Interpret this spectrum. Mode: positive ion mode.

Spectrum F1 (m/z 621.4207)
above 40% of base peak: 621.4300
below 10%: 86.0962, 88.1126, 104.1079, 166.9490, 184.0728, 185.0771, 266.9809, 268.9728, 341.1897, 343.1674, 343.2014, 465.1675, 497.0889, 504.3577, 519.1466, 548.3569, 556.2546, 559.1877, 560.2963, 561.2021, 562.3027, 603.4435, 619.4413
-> By mass alone: 104.1079 C5H14NO+, 88.1126 C5H14N+, 86.0962 C5H12N+. Commonly read as 104.1079 (choline), though other structures fit. RT = 2.0 min

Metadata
Organism: Mus musculus
Time: 16 weeks of age
Treatment: high-fat diet
Material: plasma
Strain: C57BL/6
Project: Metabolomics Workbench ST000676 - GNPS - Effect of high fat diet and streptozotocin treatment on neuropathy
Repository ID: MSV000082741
